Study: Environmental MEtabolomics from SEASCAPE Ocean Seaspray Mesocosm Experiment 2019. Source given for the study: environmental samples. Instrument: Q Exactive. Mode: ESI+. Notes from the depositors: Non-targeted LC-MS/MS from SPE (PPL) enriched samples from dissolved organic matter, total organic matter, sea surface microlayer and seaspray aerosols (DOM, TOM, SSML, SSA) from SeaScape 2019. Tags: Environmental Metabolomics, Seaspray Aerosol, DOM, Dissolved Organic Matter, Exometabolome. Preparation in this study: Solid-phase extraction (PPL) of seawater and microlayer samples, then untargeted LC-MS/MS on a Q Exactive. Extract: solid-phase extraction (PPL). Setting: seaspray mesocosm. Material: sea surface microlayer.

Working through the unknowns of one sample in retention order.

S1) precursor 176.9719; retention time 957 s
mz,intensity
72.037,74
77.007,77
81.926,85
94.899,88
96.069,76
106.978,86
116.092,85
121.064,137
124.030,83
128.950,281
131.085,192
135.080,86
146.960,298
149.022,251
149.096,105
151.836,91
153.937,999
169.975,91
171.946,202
Likely inorganic or metal-containing ion. Confidence 0.80.

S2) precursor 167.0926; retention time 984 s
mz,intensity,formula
70.076,26,
81.044,107,C4H5N2+ (C3H6N2O lost)
83.109,30,
84.959,28,
110.882,33,
115.145,29,
120.980,30,
121.064,35,
121.100,29,
122.071,454,C6H8N3+ (CH3NO lost)
125.070,33,
139.098,544,C6H11N4+ (CO lost)
140.081,94,C6H10N3O+ (HCN lost)
143.966,49,
150.065,78,C7H8N3O+ (NH3 lost)
153.921,31,
167.091,999,C7H11N4O+ (precursor)
Tentatively 4-amino-5-formamidomethyl-2-methylpyrimidine, Cc1ncc(CNC=O)c(N)n1 (C7H10N4O, [M+H]+). A better scan would help confirm this. Confidence 0.58.
Structure candidates for C7H10N4O [M+H]+, most likely first: 4-amino-5-formamidomethyl-2-methylpyrimidine, Cc1ncc(CNC=O)c(N)n1 58%; something else 42%

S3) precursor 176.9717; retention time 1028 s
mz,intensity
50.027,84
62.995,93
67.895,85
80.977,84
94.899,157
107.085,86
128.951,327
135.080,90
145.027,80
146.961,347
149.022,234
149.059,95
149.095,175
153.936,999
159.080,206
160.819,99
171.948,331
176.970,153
Likely inorganic or metal-containing ion. Confidence 0.80.

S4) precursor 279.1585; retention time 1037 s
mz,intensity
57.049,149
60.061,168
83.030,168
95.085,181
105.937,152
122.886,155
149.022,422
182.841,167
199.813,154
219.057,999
Ion C16H23O4+, likely [M+H]+ of C16H22O4; structure open.

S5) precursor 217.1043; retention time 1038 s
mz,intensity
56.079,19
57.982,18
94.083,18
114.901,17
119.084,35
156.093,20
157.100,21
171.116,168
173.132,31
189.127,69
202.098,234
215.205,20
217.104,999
By mass alone: 171.116 C13H15+, 157.100 C12H13+.

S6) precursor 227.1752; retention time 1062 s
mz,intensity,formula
52.038,35,
76.099,33,
76.103,35,
86.866,37,
100.112,999,C6H14N+
192.848,37,
199.112,53,
209.094,44,
209.165,529,C12H21N2O+ (H2O lost)
227.175,900,C12H23N2O2+ (precursor)
Ion C12H23N2O2+, likely [M+H]+ of C12H22N2O2; structure open. Confidence 0.87.
Structure candidates for C12H22N2O2 [M+H]+, most likely first: 1,8-diazacyclotetradeca-7,14-diene-7,14-diol, OC1=NCCCCCC(O)=NCCCCC1 42%; 1,8-diazacyclotetradecane-2,7-dione, O=C1CCCCC(=O)NCCCCCCN1 11%; 6-(3,4,5,6-tetrahydro-2H-azepin-7-ylamino)hexanoic acid, O=C(O)CCCCCNC1=NCCCCC1 6%; something else 41%

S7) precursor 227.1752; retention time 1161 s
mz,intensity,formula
52.911,32,
65.968,37,
68.944,30,
72.058,31,
83.085,56,C6H11+
83.897,35,
100.112,999,C6H14N+
103.130,36,
114.091,38,
151.200,34,
152.118,34,
199.111,58,
202.179,37,
209.164,412,C12H21N2O+ (H2O lost)
227.175,942,C12H23N2O2+ (precursor)
Ion C12H23N2O2+, likely [M+H]+ of C12H22N2O2; structure open. Confidence 0.82.
Structure candidates for C12H22N2O2 [M+H]+, most likely first: 1,8-diazacyclotetradecane-2,7-dione, O=C1CCCCC(=O)NCCCCCCN1 37%; something else 63%

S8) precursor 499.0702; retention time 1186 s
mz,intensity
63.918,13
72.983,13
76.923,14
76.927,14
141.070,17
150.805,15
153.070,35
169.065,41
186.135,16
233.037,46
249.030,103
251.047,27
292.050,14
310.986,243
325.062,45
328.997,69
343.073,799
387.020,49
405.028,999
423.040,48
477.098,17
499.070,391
Ranked ion formulas (unconfirmed): C14H20N4O14P+, score 0.33.

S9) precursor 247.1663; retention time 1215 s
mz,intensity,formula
50.013,14,
54.920,17,
56.909,16,
59.053,15,
63.047,17,
89.063,16,
114.994,17,
124.087,999,C6H10N3+
139.028,16,
148.087,31,
153.992,17,
160.134,18,
165.113,55,C8H13N4+ (C4H6N2 lost)
226.029,17,
242.227,18,
Ion formula probably C12H19N6+. This spectrum alone may not be enough to confirm it. Confidence 0.76.
